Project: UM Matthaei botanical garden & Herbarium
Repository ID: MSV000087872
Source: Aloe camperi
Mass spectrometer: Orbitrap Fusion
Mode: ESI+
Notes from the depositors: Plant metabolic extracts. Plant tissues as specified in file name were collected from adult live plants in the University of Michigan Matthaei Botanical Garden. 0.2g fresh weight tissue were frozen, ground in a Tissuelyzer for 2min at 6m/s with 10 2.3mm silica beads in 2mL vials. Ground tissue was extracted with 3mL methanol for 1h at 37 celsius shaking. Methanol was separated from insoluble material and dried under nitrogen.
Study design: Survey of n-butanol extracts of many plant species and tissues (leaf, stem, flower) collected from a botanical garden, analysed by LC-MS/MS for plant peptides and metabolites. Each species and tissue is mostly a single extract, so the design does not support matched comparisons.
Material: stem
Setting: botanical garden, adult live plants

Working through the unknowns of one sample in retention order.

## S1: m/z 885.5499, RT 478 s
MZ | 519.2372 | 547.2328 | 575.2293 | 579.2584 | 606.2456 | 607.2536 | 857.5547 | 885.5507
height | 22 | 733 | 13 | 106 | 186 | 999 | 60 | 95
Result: Tentatively Pheophytin-b, C=Cc1c(C)c2cc3nc(c4c5[nH]c(cc6nc(cc1[nH]2)C(C=O)=C6CC)c(C)c5C(=O)C4C(=O)OC)C(CCC(=O)OCC=C(C)CCCC(C)CCCC(C)CCCC(C)C)C3C or a related isomer (C55H72N4O6, [M+H]+). (p = 0.67).
Candidates for C55H72N4O6 [M+H]+, with the chance of each: 67% Pheophytin-b, C=Cc1c(C)c2cc3nc(c4c5[nH]c(cc6nc(cc1[nH]2)C(C=O)=C6CC)c(C)c5C(=O)C4C(=O)OC)C(CCC(=O)OCC=C(C)CCCC(C)CCCC(C)CCCC(C)C)C3C; 33% something else
Fragment ions: 885.5507 C55H73N4O6+ precursor; 857.5547 C54H73N4O5+; 607.2536 C35H35N4O6+; 606.2456 C35H34N4O6+•; 579.2584 C34H35N4O5+; 547.2328 C33H31N4O4+

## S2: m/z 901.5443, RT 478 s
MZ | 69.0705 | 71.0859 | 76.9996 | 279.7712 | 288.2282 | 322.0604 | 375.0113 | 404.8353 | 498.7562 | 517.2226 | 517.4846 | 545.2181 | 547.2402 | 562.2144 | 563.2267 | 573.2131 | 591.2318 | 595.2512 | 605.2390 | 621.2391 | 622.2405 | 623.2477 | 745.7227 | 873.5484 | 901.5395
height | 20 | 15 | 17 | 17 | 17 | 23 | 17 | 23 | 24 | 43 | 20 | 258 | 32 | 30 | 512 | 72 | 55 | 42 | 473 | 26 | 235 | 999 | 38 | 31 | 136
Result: Tentative composition C55H73N4O7+. (p = 0.64).
Candidates for C55H72N4O7 [M+H]+, with the chance of each: 50% C=CC1=C(C)C2=NC1=CC1=NC(=C(CC)C1=CO)C=c1[nH]c3c(c1C)C(=O)C(O)(C(=O)OC)C=3C1=NC(=C2)C(C)C1CCC(=O)OCC=C(C)CCCC(C)CCCC(C)CCCC(C)C; 50% something else
Fragment ions: 901.5395 C55H73N4O7+ precursor; 623.2477 C35H35N4O7+; 622.2405 C35H34N4O7+•; 605.2390 C35H33N4O6+; 573.2131 C34H29N4O5+; 563.2267 C33H31N4O5+; 545.2181 C33H29N4O4+

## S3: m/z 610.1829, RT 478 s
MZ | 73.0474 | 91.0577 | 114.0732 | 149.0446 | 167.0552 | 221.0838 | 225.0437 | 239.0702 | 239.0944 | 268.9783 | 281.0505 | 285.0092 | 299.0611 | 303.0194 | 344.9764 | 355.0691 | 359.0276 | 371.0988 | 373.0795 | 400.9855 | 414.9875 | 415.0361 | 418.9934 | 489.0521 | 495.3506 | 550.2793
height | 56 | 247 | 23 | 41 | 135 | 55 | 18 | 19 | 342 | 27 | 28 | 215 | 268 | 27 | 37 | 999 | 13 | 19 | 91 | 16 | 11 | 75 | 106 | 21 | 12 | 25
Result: Likely siloxane background ion. (p = 0.95)

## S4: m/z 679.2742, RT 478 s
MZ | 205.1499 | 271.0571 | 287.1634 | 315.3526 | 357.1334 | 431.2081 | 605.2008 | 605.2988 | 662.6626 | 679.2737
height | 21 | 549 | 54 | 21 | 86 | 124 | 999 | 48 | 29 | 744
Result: Likely formula C36H40N4O8 ([M+Na]+, ion C36H40N4NaO8+). This ion alone may not settle the call. (p = 0.83).
Fragment ions: 679.2737 C36H40N4NaO8+ precursor; 605.2008 C32H30N4NaO7+

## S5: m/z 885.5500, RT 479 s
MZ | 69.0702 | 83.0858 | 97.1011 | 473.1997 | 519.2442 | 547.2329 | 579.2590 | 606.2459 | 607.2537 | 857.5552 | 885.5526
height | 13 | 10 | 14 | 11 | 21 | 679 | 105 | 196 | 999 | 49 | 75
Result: Tentatively Pheophytin-b, C=Cc1c(C)c2cc3nc(c4c5[nH]c(cc6nc(cc1[nH]2)C(C=O)=C6CC)c(C)c5C(=O)C4C(=O)OC)C(CCC(=O)OCC=C(C)CCCC(C)CCCC(C)CCCC(C)C)C3C or a related isomer (C55H72N4O6, [M+H]+). (p = 0.67).
Candidates for C55H72N4O6 [M+H]+, with the chance of each: 67% Pheophytin-b, C=Cc1c(C)c2cc3nc(c4c5[nH]c(cc6nc(cc1[nH]2)C(C=O)=C6CC)c(C)c5C(=O)C4C(=O)OC)C(CCC(=O)OCC=C(C)CCCC(C)CCCC(C)CCCC(C)C)C3C; 33% something else
Fragment ions: 885.5526 C55H73N4O6+ precursor; 857.5552 C54H73N4O5+; 607.2537 C35H35N4O6+; 606.2459 C35H34N4O6+•; 579.2590 C34H35N4O5+; 547.2329 C33H31N4O4+

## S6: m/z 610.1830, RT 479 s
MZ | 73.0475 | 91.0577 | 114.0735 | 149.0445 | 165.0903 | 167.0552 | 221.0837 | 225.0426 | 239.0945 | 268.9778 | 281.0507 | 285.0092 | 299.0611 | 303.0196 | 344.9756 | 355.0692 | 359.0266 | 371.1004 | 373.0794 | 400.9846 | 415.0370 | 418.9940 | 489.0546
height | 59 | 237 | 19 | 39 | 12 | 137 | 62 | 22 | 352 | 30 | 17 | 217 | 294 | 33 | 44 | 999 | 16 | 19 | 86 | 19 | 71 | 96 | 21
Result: Likely siloxane background ion. (p = 0.95)

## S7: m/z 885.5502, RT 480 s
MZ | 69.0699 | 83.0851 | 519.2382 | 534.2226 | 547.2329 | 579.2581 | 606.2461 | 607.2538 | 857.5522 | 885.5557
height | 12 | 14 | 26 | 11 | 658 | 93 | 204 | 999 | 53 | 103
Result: Tentatively Pheophytin-b, C=Cc1c(C)c2cc3nc(c4c5[nH]c(cc6nc(cc1[nH]2)C(C=O)=C6CC)c(C)c5C(=O)C4C(=O)OC)C(CCC(=O)OCC=C(C)CCCC(C)CCCC(C)CCCC(C)C)C3C or a related isomer (C55H72N4O6, [M+H]+). (p = 0.67).
Candidates for C55H72N4O6 [M+H]+, with the chance of each: 67% Pheophytin-b, C=Cc1c(C)c2cc3nc(c4c5[nH]c(cc6nc(cc1[nH]2)C(C=O)=C6CC)c(C)c5C(=O)C4C(=O)OC)C(CCC(=O)OCC=C(C)CCCC(C)CCCC(C)CCCC(C)C)C3C; 33% something else
Fragment ions: 885.5557 C55H73N4O6+ precursor; 607.2538 C35H35N4O6+; 606.2461 C35H34N4O6+•; 579.2581 C34H35N4O5+; 547.2329 C33H31N4O4+

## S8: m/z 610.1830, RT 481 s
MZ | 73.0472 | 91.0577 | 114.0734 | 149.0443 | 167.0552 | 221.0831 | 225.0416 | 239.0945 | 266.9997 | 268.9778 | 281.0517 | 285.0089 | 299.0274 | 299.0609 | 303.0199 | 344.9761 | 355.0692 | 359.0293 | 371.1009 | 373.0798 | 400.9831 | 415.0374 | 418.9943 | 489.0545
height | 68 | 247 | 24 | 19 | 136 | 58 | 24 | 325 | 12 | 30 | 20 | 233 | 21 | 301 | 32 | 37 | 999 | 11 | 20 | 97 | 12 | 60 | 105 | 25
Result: Likely siloxane background ion. (p = 0.95)

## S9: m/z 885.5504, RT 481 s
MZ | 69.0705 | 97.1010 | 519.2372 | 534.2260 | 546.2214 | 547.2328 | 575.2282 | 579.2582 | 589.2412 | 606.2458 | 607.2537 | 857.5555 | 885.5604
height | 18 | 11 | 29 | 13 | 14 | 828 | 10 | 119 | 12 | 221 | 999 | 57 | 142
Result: Tentatively Pheophytin-b, C=Cc1c(C)c2cc3nc(c4c5[nH]c(cc6nc(cc1[nH]2)C(C=O)=C6CC)c(C)c5C(=O)C4C(=O)OC)C(CCC(=O)OCC=C(C)CCCC(C)CCCC(C)CCCC(C)C)C3C or a related isomer (C55H72N4O6, [M+H]+). (p = 0.67).
Candidates for C55H72N4O6 [M+H]+, with the chance of each: 67% Pheophytin-b, C=Cc1c(C)c2cc3nc(c4c5[nH]c(cc6nc(cc1[nH]2)C(C=O)=C6CC)c(C)c5C(=O)C4C(=O)OC)C(CCC(=O)OCC=C(C)CCCC(C)CCCC(C)CCCC(C)C)C3C; 33% something else
Fragment ions: 885.5604 C55H73N4O6+ precursor; 857.5555 C54H73N4O5+; 607.2537 C35H35N4O6+; 606.2458 C35H34N4O6+•; 579.2582 C34H35N4O5+; 547.2328 C33H31N4O4+

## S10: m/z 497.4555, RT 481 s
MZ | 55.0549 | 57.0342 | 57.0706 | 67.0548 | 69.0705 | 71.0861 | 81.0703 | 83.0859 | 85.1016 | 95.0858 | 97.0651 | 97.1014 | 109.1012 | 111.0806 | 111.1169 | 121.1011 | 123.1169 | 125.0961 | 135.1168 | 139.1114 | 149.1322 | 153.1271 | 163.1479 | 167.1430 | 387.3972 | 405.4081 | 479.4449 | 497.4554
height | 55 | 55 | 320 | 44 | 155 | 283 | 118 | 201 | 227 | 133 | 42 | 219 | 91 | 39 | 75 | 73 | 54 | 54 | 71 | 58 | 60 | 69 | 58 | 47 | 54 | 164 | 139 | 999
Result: The ion is C31H61O4+. (p = 0.98).
Fragment ions: 497.4554 C31H61O4+ precursor; 479.4449 C31H59O3+; 405.4081 C28H53O+; 387.3972 C28H51+; 167.1430 C11H19O+; 163.1479 C12H19+; 153.1271 C10H17O+; 149.1322 C11H17+; 139.1114 C9H15O+; 135.1168 C10H15+; 125.0961 C8H13O+; 123.1169 C9H15+; 121.1011 C9H13+; 111.1169 C8H15+; 111.0806 C7H11O+; 109.1012 C8H13+; 97.1014 C7H13+; 97.0651 C6H9O+; 95.0858 C7H11+; 85.1016 C6H13+; 83.0859 C6H11+; 81.0703 C6H9+; 71.0861 C5H11+; 69.0705 C5H9+; 67.0548 C5H7+; 57.0706 C4H9+; 57.0342 C3H5O+; 55.0549 C4H7+

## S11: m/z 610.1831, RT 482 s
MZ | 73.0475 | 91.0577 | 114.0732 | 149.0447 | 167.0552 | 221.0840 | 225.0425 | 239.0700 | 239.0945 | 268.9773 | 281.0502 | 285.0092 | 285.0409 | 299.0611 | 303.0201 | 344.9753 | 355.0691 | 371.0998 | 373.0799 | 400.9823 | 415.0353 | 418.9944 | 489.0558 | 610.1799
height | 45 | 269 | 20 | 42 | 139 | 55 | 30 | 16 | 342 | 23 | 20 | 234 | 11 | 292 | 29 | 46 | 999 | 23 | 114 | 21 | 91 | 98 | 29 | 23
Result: Likely siloxane background ion. (p = 0.95)

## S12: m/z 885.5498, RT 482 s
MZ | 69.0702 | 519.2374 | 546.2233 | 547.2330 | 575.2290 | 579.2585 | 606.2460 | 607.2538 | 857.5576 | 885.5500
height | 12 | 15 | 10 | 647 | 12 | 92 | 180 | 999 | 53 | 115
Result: Tentatively Pheophytin-b, C=Cc1c(C)c2cc3nc(c4c5[nH]c(cc6nc(cc1[nH]2)C(C=O)=C6CC)c(C)c5C(=O)C4C(=O)OC)C(CCC(=O)OCC=C(C)CCCC(C)CCCC(C)CCCC(C)C)C3C or a related isomer (C55H72N4O6, [M+H]+). Likely class: Tetrapyrroles and derivatives. (p = 0.67).
Candidates for C55H72N4O6 [M+H]+, with the chance of each: 67% Pheophytin-b, C=Cc1c(C)c2cc3nc(c4c5[nH]c(cc6nc(cc1[nH]2)C(C=O)=C6CC)c(C)c5C(=O)C4C(=O)OC)C(CCC(=O)OCC=C(C)CCCC(C)CCCC(C)CCCC(C)C)C3C; 33% something else
Fragment ions: 885.5500 C55H73N4O6+ precursor; 857.5576 C54H73N4O5+; 607.2538 C35H35N4O6+; 606.2460 C35H34N4O6+•; 579.2585 C34H35N4O5+; 547.2330 C33H31N4O4+

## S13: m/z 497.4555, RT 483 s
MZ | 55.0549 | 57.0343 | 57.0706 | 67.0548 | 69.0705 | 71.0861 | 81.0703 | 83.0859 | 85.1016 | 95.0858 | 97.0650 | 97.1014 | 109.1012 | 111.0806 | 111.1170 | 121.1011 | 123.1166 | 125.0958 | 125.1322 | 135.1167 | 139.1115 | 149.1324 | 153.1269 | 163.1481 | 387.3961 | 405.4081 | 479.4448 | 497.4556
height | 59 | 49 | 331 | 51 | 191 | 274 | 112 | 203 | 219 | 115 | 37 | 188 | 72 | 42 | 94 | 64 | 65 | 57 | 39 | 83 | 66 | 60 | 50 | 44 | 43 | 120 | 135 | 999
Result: The ion is C31H61O4+. (p = 0.98).
Fragment ions: 497.4556 C31H61O4+ precursor; 479.4448 C31H59O3+; 405.4081 C28H53O+; 163.1481 C12H19+; 153.1269 C10H17O+; 149.1324 C11H17+; 139.1115 C9H15O+; 135.1167 C10H15+; 125.1322 C9H17+; 125.0958 C8H13O+; 123.1166 C9H15+; 121.1011 C9H13+; 111.1170 C8H15+; 111.0806 C7H11O+; 109.1012 C8H13+; 97.1014 C7H13+; 97.0650 C6H9O+; 95.0858 C7H11+; 85.1016 C6H13+; 83.0859 C6H11+; 81.0703 C6H9+; 71.0861 C5H11+; 69.0705 C5H9+; 67.0548 C5H7+; 57.0706 C4H9+; 57.0343 C3H5O+; 55.0549 C4H7+

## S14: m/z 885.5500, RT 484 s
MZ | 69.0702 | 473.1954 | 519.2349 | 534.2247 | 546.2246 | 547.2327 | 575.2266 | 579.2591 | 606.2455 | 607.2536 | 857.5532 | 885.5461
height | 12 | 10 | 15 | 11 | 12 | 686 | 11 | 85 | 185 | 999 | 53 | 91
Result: Tentatively Pheophytin-b, C=Cc1c(C)c2cc3nc(c4c5[nH]c(cc6nc(cc1[nH]2)C(C=O)=C6CC)c(C)c5C(=O)C4C(=O)OC)C(CCC(=O)OCC=C(C)CCCC(C)CCCC(C)CCCC(C)C)C3C or a related isomer (C55H72N4O6, [M+H]+). (p = 0.67).
Candidates for C55H72N4O6 [M+H]+, with the chance of each: 67% Pheophytin-b, C=Cc1c(C)c2cc3nc(c4c5[nH]c(cc6nc(cc1[nH]2)C(C=O)=C6CC)c(C)c5C(=O)C4C(=O)OC)C(CCC(=O)OCC=C(C)CCCC(C)CCCC(C)CCCC(C)C)C3C; 33% something else
Fragment ions: 885.5461 C55H73N4O6+ precursor; 607.2536 C35H35N4O6+; 606.2455 C35H34N4O6+•; 579.2591 C34H35N4O5+; 547.2327 C33H31N4O4+

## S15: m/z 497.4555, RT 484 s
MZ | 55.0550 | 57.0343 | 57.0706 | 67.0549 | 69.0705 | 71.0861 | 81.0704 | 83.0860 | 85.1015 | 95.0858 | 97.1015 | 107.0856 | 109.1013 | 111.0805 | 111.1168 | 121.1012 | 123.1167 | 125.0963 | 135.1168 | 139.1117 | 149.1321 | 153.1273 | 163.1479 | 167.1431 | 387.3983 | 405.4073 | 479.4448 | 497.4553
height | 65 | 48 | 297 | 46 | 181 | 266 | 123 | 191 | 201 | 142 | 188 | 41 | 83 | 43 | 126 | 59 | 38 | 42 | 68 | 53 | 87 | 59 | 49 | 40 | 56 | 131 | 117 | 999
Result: The ion is C31H61O4+. (p = 0.98).
Fragment ions: 497.4553 C31H61O4+ precursor; 479.4448 C31H59O3+; 405.4073 C28H53O+; 387.3983 C28H51+; 167.1431 C11H19O+; 163.1479 C12H19+; 153.1273 C10H17O+; 149.1321 C11H17+; 139.1117 C9H15O+; 135.1168 C10H15+; 125.0963 C8H13O+; 123.1167 C9H15+; 121.1012 C9H13+; 111.1168 C8H15+; 111.0805 C7H11O+; 109.1013 C8H13+; 107.0856 C8H11+; 97.1015 C7H13+; 95.0858 C7H11+; 85.1015 C6H13+; 83.0860 C6H11+; 81.0704 C6H9+; 71.0861 C5H11+; 69.0705 C5H9+; 67.0549 C5H7+; 57.0706 C4H9+; 57.0343 C3H5O+; 55.0550 C4H7+
